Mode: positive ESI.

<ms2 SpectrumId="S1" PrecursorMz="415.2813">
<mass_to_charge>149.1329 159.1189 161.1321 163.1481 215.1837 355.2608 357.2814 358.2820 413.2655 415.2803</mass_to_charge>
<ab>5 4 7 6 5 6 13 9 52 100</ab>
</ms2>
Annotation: Composition C24H40NaO4+; not identified further. It comes off at 357 s.

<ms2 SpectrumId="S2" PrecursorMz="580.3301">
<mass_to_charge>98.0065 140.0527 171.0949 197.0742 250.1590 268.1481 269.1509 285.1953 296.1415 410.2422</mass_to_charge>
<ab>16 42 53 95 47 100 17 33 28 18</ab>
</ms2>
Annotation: [M+H]+ of C32H45N5O3S; a weak lead is CC(C)c1nc(CN(C)C(=O)NC(C(=O)NC(Cc2ccccc2)CC(O)C(N)Cc2ccccc2)C(C)C)cs1 or something close to it. Likely class: Carboxylic acids and derivatives. Confidence 0.52. It comes off at 362 s.
Annotated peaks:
- 98.0065 C4H4NS+
- 140.0527 C7H10NS+
- 171.0949 C8H15N2S+
- 197.0742 C9H13N2OS+
- 268.1481 C13H22N3OS+
- 285.1953 C18H25N2O+
- 296.1415 C14H22N3O2S+
- 410.2422 C24H32N3O3+ loss of C8H14N2S
Possible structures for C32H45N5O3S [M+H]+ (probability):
- CC(C)c1nc(CN(C)C(=O)NC(C(=O)NC(Cc2ccccc2)CC(O)C(N)Cc2ccccc2)C(C)C)cs1 (0.46)
- something else (0.54)

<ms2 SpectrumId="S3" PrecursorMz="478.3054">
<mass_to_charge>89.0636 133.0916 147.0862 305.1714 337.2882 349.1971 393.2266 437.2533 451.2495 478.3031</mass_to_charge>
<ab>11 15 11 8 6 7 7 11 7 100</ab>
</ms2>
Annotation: Mass differences fit C2H8NO4P to 337.2882. No confident formula. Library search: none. It comes off at 370 s.

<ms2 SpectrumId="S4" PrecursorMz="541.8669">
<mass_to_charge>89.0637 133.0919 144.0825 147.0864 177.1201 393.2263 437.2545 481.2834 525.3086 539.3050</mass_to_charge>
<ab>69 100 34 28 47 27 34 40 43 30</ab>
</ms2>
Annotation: No confident formula. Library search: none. It comes off at 370 s.

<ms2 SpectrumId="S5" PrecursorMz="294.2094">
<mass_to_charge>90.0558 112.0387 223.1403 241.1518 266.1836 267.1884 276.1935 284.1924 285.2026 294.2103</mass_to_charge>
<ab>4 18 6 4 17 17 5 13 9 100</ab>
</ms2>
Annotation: Small ions: 90.0558 C3H8NO2+. No confident formula. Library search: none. It comes off at 373 s.

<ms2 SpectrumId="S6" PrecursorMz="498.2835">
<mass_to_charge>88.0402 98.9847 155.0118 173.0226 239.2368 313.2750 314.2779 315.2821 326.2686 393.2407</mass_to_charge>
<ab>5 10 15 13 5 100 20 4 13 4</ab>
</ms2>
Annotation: Probably LPS 16:0, C22H44NO9P, as [M+H]+. Confidence 0.76. It comes off at 380 s.
Annotated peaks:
- 88.0402 C3H6NO2+
- 98.9847 H4O4P+
- 239.2368 C16H31O+
- 313.2750 C19H37O3+ loss of C3H8NO6P
- 326.2686 C19H36NO3+ loss of C3H9O6P
- 393.2407 C19H38O6P+ loss of C3H7NO3

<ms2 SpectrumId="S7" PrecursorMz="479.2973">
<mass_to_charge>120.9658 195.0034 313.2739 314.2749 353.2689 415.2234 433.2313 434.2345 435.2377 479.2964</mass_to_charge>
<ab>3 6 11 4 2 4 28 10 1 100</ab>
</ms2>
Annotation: Composition C25H44NaO7+; not identified further. Another ion of the same compound would help confirm this. It comes off at 382 s.

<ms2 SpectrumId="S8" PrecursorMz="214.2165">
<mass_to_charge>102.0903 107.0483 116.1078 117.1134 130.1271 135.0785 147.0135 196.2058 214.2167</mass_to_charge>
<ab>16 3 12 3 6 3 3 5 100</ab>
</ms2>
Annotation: Composition C13H28NO+; not identified further. This scan alone may not settle the call. It comes off at 384 s.

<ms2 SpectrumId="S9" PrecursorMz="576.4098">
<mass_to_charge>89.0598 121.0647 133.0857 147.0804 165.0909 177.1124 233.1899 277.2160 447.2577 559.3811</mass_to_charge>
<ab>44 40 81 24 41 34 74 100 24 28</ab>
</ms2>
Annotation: Tentatively Anapoe-X-114, CC(C)(C)CC(C)(C)c1ccc(OCCOCCOCCOCCOCCOCCOCCOCCO)cc1 (C30H54O9, [M+NH4]+). Confidence 0.51. It comes off at 402 s.
Annotated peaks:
- 89.0598 C4H9O2+
- 121.0647 C8H9O+
- 133.0857 C6H13O3+
- 147.0804 C10H11O+
- 165.0909 C10H13O2+
- 177.1124 C8H17O4+
- 233.1899 C16H25O+
- 277.2160 C18H29O2+
- 447.2577 C22H39O9+ loss of C8H19N
- 559.3811 C30H55O9+ loss of NH3
Possible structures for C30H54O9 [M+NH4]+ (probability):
- Anapoe-X-114, CC(C)(C)CC(C)(C)c1ccc(OCCOCCOCCOCCOCCOCCOCCOCCO)cc1 (0.51)
- CCCCCCCCc1ccc(OCCOCCOCCOCCOCCOCCOCCOCCO)cc1 (0.11)
- something else (0.38)

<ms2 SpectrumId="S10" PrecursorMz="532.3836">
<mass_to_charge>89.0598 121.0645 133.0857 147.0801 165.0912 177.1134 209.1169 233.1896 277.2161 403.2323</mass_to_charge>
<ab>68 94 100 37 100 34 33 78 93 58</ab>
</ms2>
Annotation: Likely CC(C)(C)CC(C)(C)c1ccc(OCCOCCOCCOCCOCCOCCOCCO)cc1 (C28H50O8, [M+NH4]+). Likely class: Benzene and substituted derivatives. Confidence 0.76. It comes off at 403 s.
Annotated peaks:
- 121.0645 C8H9O+
- 147.0801 C10H11O+
- 165.0912 C10H13O2+
- 209.1169 C12H17O3+
- 233.1896 C16H25O+ (*CCOc1ccc(C(C)(C)CC(C)(C)C)cc1)
- 277.2161 C18H29O2+ (*CCOCCOc1ccc(C(C)(C)CC(C)(C)C)cc1)
- 403.2323 C20H35O8+ (*c1ccc(OCCOCCOCCOCCOCCOCCOCCO)cc1)
Possible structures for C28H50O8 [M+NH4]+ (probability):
- CC(C)(C)CC(C)(C)c1ccc(OCCOCCOCCOCCOCCOCCOCCO)cc1 (0.76)
- something else (0.24)

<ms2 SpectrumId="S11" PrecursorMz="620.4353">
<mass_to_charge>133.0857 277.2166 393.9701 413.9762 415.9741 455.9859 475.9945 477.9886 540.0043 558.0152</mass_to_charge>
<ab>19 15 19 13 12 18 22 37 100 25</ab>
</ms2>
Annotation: Composition C32H62NO10+; not identified further. This scan alone may not settle the call. Much of the strong signal is not assigned to this ion. It comes off at 405 s.

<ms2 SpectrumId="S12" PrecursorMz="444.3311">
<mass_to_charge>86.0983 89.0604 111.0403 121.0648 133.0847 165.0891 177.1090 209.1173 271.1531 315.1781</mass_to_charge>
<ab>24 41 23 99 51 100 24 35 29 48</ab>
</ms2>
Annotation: Composition C24H46NO6+; not identified further. This scan alone may not settle the call. It comes off at 405 s.

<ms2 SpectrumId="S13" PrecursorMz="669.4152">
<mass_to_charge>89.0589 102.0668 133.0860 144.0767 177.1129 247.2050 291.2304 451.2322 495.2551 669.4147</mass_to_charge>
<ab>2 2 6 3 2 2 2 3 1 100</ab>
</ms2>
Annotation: Ion formula probably C34H62NaO11+. Another ion of the same compound would help confirm this. Confidence 0.73. It comes off at 406 s.
Annotated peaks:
- 89.0589 C4H9O2+
- 133.0860 C6H13O3+
- 177.1129 C8H17O4+
- 247.2050 C17H27O+
- 451.2322 C22H36NaO8+
- 495.2551 C24H40NaO9+ loss of C10H22O2
- 669.4147 precursor

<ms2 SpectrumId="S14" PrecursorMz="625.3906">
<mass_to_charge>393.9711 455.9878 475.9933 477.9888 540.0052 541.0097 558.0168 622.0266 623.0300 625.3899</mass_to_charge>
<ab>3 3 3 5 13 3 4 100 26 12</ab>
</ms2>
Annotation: Composition C32H58NaO10+; not identified further. Another ion of the same compound would help confirm this. Much of the strong signal is not assigned to this ion. It comes off at 408 s.

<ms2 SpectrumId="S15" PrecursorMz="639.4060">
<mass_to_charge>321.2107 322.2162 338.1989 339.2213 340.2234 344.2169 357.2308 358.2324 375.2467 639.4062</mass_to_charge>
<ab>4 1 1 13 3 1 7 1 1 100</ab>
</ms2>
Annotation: Composition C33H60NaO10+; not identified further. Another ion of the same compound would help confirm this. It comes off at 419 s.

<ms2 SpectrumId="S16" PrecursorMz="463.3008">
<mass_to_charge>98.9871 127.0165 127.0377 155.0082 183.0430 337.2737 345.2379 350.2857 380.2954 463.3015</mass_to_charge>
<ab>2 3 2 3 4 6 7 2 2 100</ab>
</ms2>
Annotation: Ion formula probably C25H44NaO6+. This scan alone may not settle the call. It comes off at 426 s.

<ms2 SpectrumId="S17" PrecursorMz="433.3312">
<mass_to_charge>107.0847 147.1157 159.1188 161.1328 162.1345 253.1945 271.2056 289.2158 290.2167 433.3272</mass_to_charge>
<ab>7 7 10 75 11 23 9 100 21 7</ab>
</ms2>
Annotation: Likely Chlorogenin, CC1CCC2(OC1)OC1CC3C4CC(O)C5CC(O)CCC5(C)C4CCC3(C)C1C2C or a close isomer (C27H44O4, [M+H]+). Likely class: Prenol lipids. Confidence 0.84. It comes off at 429 s.
Annotated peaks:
- 107.0847 C8H11+
- 161.1328 C12H17+
- 271.2056 C19H27O+ loss of C8H18O3
- 289.2158 C19H29O2+ loss of C8H16O2
- 433.3272 precursor
Possible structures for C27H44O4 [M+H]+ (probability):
- Gitogenin, CC1CCC2(OC1)OC1CC3C4CCC5CC(O)C(O)CC5(C)C4CCC3(C)C1C2C (0.30)
- 5beta-spirostan-1beta,3alpha-diol, CC1CCC2(OC1)OC1CC3C4CCC5CC(O)CC(O)C5(C)C4CCC3(C)C1C2C (0.09)
- Digalogenin, CC1CCC2(OC1)OC1C(O)C3C4CCC5CC(O)CCC5(C)C4CCC3(C)C1C2C (0.08)
- CC1CCC2(OC1)OC1CC3C4CCC5C(O)C(O)CCC5(C)C4CCC3(C)C1C2C (0.07)
- Chlorogenin, CC1CCC2(OC1)OC1CC3C4CC(O)C5CC(O)CCC5(C)C4CCC3(C)C1C2C (0.06)
- something else (0.40)

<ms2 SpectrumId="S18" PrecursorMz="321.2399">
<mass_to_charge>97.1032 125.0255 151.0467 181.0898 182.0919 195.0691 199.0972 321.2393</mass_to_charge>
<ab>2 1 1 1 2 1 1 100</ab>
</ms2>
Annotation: Ion formula probably C18H34NaO3+. This scan alone may not settle the call. It comes off at 432 s.

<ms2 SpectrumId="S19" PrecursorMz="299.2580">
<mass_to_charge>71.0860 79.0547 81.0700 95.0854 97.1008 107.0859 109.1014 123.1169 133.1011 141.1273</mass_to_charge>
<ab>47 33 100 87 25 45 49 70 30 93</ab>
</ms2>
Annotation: Tentatively 10-Oxooctadecanoic acid, CCCCCCCCC(=O)CCCCCCCCC(=O)O (C18H34O3, [M+H]+). Likely class: Fatty Acyls. Confidence 0.65. It comes off at 432 s.
Annotated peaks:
- 71.0860 C5H11+
- 79.0547 C6H7+
- 81.0700 C6H9+
- 95.0854 C7H11+
- 97.1008 C7H13+
- 107.0859 C8H11+ loss of C10H24O3
- 109.1014 C8H13+ loss of C10H22O3
- 123.1169 C9H15+ loss of C9H20O3
- 133.1011 C10H13+ loss of C8H22O3
- 141.1273 C9H17O+ loss of C9H18O2
Possible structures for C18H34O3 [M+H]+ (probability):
- 10-Oxooctadecanoic acid, CCCCCCCCC(=O)CCCCCCCCC(=O)O (0.65)
- something else (0.35)

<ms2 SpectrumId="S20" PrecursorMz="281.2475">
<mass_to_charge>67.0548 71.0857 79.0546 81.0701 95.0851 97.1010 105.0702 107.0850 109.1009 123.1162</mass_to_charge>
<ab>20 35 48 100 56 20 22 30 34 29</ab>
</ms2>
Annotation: Tentatively the lipid FA 18:1;O (C18H34O3, [M+H-H2O]+). Confidence 0.57. It comes off at 432 s.
Annotated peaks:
- 67.0548 C5H7+
- 71.0857 C5H11+
- 79.0546 C6H7+
- 81.0701 C6H9+
- 95.0851 C7H11+ loss of C11H22O2
- 97.1010 C7H13+ loss of C11H20O2
- 105.0702 C8H9+ loss of C10H24O2
- 107.0850 C8H11+ loss of C10H22O2
- 109.1009 C8H13+ loss of C10H20O2
- 123.1162 C9H15+ loss of C9H18O2

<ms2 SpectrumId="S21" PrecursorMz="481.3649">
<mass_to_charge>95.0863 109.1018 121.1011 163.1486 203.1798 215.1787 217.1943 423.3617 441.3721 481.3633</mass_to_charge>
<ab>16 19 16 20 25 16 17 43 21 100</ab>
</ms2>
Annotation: Likely formula C30H50O3 ([M+Na]+, ion C30H50NaO3+). Confidence 0.85. It comes off at 436 s.
Annotated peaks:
- 95.0863 C7H11+
- 109.1018 C8H13+
- 121.1011 C9H13+
- 163.1486 C12H19+
- 203.1798 C15H23+
- 215.1787 C16H23+
- 217.1943 C16H25+
- 481.3633 precursor

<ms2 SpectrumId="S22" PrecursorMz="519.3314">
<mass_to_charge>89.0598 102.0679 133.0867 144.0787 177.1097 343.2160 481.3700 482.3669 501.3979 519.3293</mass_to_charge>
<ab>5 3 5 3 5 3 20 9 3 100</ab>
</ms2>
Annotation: Ion formula probably C30H47O7+. The call may need more than this one scan. It comes off at 438 s.

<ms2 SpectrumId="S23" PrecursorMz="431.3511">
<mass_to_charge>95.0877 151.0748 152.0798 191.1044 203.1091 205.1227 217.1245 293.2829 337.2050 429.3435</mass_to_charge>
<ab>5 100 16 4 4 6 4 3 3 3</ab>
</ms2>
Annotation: Likely formula C28H46O3 ([M+H]+, ion C28H47O3+). Likely class: Prenol lipids. This scan alone may not settle the call. Confidence 0.79. It comes off at 442 s.
Annotated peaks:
- 151.0748 C9H11O2+
- 205.1227 C13H17O2+
Possible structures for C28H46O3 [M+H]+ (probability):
- Cc1c(O)cc2c(c1C)OC(C)(C(=O)CCC(C)CCCC(C)CCCC(C)C)CC2 (in silico) (0.07)
- Cc1c(O)cc2c(c1C)OC(C)(CCCC(C)CCCC(C)CCCC(C)C)CC2=O (0.04)
- something else (0.89)

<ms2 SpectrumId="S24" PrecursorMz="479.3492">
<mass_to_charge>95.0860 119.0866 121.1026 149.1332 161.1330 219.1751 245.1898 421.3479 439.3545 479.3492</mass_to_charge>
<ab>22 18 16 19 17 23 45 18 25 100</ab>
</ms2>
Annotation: Small ions: 161.1330 C12H17+, 149.1332 C11H17+, 95.0860 C7H11+. No confident formula. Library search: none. It comes off at 444 s.

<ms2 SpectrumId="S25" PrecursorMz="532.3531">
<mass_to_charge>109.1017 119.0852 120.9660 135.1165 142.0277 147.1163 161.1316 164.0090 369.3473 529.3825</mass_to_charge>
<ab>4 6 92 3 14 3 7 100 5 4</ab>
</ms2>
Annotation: [M+Na]+ of C29H52NO4P; a weak lead is CC(C)CCCC(C)C1CCC2C3CC=C4CC(OP(=O)(O)OCCN)CCC4(C)C3CCC12C or something close to it. It comes off at 478 s.

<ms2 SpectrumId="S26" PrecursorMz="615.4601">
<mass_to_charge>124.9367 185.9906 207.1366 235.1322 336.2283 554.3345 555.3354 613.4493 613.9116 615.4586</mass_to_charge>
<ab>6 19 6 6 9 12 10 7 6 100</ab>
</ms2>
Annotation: Ion formula probably C36H64NaO6+. This scan alone may not settle the call. It comes off at 481 s.

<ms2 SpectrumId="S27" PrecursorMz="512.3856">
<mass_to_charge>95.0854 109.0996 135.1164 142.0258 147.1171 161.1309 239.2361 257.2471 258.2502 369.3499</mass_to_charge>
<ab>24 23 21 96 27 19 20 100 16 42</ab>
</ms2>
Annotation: Likely formula C29H54NO4P ([M+H]+, ion C29H55NO4P+). Likely class: Steroids and steroid derivatives. Confidence 0.80. It comes off at 491 s.
Annotated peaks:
- 95.0854 C7H11+
- 135.1164 C10H15+
- 142.0258 C2H9NO4P+
- 147.1171 C11H15+
- 239.2361 C16H31O+
- 369.3499 C27H45+ loss of C2H10NO4P
Possible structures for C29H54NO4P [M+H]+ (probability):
- CC(C)CCCC(C)C1CCC2C3CCC4CC(OP(=O)(O)OCCN)CCC4(C)C3CCC12C (in silico) (0.18)
- CC(C)CCCC(C)C1CCC2C3CCC4CC(NCCOP(=O)(O)O)CCC4(C)C3CCC12C (in silico) (0.03)
- something else (0.79)

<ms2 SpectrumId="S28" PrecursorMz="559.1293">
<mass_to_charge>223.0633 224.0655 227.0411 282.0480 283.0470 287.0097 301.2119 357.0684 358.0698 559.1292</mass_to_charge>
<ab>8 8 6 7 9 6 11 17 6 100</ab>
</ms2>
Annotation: Likely siloxane background ion. This scan alone may not settle the call. Confidence 0.93. It comes off at 495 s.

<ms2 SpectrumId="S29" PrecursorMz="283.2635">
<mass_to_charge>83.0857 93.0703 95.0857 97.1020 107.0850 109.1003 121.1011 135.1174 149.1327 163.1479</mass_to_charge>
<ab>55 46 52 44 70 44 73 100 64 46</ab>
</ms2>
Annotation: Likely formula C18H34O2 ([M+H]+, ion C18H35O2+). Likely class: Fatty Acyls. Confidence 0.86. It comes off at 499 s.
Annotated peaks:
- 83.0857 C6H11+
- 93.0703 C7H9+ loss of C11H26O2
- 95.0857 C7H11+ loss of C11H24O2
- 97.1020 C7H13+ loss of C11H22O2
- 107.0850 C8H11+ loss of C10H24O2
- 109.1003 C8H13+ loss of C10H22O2
- 121.1011 C9H13+ loss of C9H22O2
- 135.1174 C10H15+ loss of C8H20O2
- 149.1327 C11H17+ loss of C7H18O2

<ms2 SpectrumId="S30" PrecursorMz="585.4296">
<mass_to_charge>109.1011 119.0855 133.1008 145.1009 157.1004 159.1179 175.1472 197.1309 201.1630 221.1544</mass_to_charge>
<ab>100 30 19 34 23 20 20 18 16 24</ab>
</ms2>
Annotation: Likely formula C40H56O3 ([M+H]+, ion C40H57O3+). Likely class: Prenol lipids. Confidence 0.81. It comes off at 512 s.
Annotated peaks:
- 109.1011 C8H13+
- 119.0855 C9H11+
- 133.1008 C10H13+
- 145.1009 C11H13+
- 157.1004 C12H13+
- 175.1472 C13H19+
- 201.1630 C15H21+
- 221.1544 C14H21O2+
Possible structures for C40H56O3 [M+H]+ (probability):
- Antheraxanthin, CC(C=CC=C(C)C=CC1=C(C)CC(O)CC1(C)C)=CC=CC=C(C)C=CC=C(C)C=CC12OC1(C)CC(O)CC2(C)C (0.24)
- capsanthin, CC(C=CC=C(C)C=CC(=O)C1(C)CC(O)CC1(C)C)=CC=CC=C(C)C=CC=C(C)C=CC1=C(C)CC(O)CC1(C)C (0.21)
- CC(=O)CCCC(C)(C)C(=O)C=CC(C)=CC=CC(C)=CC=CC=C(C)C=CC=C(C)C=CC12OC1(C)CCCC2(C)C (0.04)
- something else (0.51)

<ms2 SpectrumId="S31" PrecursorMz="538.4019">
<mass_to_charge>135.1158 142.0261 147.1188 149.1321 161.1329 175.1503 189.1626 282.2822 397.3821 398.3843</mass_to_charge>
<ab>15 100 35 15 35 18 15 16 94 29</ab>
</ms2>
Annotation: Likely formula C31H56NO4P ([M+H]+, ion C31H57NO4P+). This scan alone may not settle the call. Confidence 0.83. It comes off at 520 s.
Annotated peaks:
- 135.1158 C10H15+
- 142.0261 C2H9NO4P+
- 149.1321 C11H17+
- 161.1329 C12H17+
- 397.3821 C29H49+ loss of C2H8NO4P
Possible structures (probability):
- CCC(CCC(C)C1CCC2C3CC=C4CC(OP(=O)(O)OCCN)CCC4(C)C3CCC12C)C(C)C as [M+H]+ (0.25)
- C=COP(=O)(OCC)OC1CCC2(C)C(=CCC3C2CCC2(C)C(C(C)CCCC(C)C)CCC32)C1 as [M+NH4]+ (0.03)
- something else (0.72)

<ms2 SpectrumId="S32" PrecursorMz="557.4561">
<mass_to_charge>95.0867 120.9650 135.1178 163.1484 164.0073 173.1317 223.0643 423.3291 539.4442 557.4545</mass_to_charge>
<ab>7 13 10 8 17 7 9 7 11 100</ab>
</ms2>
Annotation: Ion formula probably C36H61O4+. It comes off at 534 s.

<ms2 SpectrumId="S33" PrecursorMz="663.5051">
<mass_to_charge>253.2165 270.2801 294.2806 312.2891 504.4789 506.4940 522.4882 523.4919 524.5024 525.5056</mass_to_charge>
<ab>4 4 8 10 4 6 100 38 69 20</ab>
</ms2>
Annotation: Probably PE-Cer 33:1;O3, C35H71N2O7P, as [M+H]+. Confidence 0.74. It comes off at 537 s.
Annotated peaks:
- 253.2165 C16H29O2+
- 270.2801 C17H36NO+
- 294.2806 C19H36NO+
- 312.2891 C19H38NO2+
- 506.4940 C33H64NO2+ loss of C2H8NO5P
- 522.4882 C33H64NO3+ loss of C2H8NO4P
- 524.5024 C33H66NO3+ loss of C2H6NO4P

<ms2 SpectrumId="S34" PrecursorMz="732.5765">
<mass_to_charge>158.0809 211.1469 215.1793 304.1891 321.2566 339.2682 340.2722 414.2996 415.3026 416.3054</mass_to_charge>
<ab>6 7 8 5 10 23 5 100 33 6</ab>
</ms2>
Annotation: Likely formula C44H77NO7 ([M+H]+, ion C44H78NO7+). Confidence 0.86. It comes off at 542 s.
Annotated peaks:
- 158.0809 C7H12NO3+
- 215.1793 C16H23+
- 321.2566 C24H33+
- 339.2682 C24H35O+
- 414.2996 C26H40NO3+
Possible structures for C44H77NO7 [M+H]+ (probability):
- CCCCCCC(O)CCCCCCCCCCC(=O)OC1CCC2(C)C(CCC3C2CC(O)C2(C)C(C(C)CCC(=O)NCC(=O)O)CCC32)C1 (in silico) (0.16)
- something else (0.84)

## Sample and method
Source: Homo sapiens
Instrument: maXis
Preparation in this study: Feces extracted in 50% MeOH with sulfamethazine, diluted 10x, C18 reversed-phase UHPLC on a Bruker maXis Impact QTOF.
Run details: material: feces; clinical group: HIV infection with opioid and methamphetamine addiction; treatment: with buffer; method: C18 RP-UHPLC, Bruker maXis Impact; extract: 50% methanol
Project: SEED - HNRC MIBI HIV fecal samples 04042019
Keywords: CMI, SEED, HIV, fecal, Human
